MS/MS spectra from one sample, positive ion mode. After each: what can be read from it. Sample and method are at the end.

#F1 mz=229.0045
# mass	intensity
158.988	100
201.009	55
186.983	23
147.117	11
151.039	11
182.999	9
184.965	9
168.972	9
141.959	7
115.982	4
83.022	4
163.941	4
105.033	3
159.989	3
Mass differences fit CO to 201.009. RT = 37 s

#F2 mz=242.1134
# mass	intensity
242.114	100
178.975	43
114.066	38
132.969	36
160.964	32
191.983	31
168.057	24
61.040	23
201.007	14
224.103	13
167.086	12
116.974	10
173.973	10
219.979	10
Best ion formula, uncertain: C10H16N3O4+. Another ion of the same compound would help confirm this. RT = 38 s

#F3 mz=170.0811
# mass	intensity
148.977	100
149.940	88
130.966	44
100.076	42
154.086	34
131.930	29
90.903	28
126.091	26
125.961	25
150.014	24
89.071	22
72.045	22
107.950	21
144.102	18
Reads as inorganic or metal-containing ion. RT = 41 s

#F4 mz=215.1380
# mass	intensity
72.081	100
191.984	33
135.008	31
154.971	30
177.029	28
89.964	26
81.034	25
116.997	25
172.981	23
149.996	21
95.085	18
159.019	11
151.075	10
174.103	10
The ion is C10H19N2O3+. This scan alone may not settle the call. Much of the strong signal is not assigned to this ion. RT = 47 s

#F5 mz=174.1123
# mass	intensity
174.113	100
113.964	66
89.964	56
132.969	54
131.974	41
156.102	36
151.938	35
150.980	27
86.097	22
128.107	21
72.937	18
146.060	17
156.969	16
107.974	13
Likely formula C8H15NO3 ([M+H]+, ion C8H16NO3+). Much of the strong signal is not assigned to this ion. RT = 40 s

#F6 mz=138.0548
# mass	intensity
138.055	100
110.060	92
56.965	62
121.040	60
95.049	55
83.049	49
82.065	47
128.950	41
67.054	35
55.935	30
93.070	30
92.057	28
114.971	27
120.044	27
The ion is C7H8NO2+. RT = 45 s

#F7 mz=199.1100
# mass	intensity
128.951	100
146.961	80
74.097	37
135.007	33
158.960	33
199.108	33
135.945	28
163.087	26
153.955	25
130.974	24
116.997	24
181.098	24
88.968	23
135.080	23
By mass alone: 135.080 C9H11O+, 74.097 C4H12N+. RT = 45 s

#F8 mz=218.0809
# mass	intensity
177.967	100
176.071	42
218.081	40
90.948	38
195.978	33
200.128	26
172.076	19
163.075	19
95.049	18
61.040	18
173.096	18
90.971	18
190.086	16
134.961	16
Best ion formula, uncertain: C12H12NO3+. Much of the strong signal is not assigned to this ion. RT = 47 s

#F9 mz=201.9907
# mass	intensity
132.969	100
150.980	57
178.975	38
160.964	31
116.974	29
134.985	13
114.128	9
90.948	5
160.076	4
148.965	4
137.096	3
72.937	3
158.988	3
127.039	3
Reads as inorganic or metal-containing ion. RT = 37 s

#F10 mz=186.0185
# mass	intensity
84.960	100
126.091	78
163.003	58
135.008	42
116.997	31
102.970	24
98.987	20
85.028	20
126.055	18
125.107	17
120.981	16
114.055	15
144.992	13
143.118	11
Best ion formula, uncertain: C5H9NNaO3S+. Another ion of the same compound would help confirm this. RT = 48 s

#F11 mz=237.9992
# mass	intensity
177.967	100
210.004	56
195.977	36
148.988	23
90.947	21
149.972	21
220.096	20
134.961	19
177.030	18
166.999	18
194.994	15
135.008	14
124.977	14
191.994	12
Reads as inorganic or metal-containing ion. RT = 44 s

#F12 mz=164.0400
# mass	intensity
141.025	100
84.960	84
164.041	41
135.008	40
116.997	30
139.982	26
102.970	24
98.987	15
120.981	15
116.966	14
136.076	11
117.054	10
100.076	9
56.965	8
Unknown. RT = 40 s

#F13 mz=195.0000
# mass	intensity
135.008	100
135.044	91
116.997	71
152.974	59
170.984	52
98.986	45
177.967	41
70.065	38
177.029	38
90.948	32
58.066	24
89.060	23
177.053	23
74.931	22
Likely calcium adduct ion: CaC4H11O4S+. RT = 38 s

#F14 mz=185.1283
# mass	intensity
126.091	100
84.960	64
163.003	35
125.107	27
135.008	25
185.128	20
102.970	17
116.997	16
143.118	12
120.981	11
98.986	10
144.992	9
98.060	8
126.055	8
Likely formula C9H16N2O2 ([M+H]+, ion C9H17N2O2+). Much of the strong signal is not assigned to this ion. RT = 40 s

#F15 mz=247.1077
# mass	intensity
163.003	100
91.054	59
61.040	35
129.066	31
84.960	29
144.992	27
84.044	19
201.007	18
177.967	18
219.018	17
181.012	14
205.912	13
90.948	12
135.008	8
The ion is C13H15N2O3+. Much of the strong signal is not assigned to this ion. RT = 42 s

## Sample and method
Instrument: Q Exactive
Study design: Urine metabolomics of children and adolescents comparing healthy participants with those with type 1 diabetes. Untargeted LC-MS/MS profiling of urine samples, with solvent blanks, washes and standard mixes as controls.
Sample: method: C18 RP-UHPLC positive mode, Q Exactive; run type: blank
Study: SEED Grants - - Urine
Accession: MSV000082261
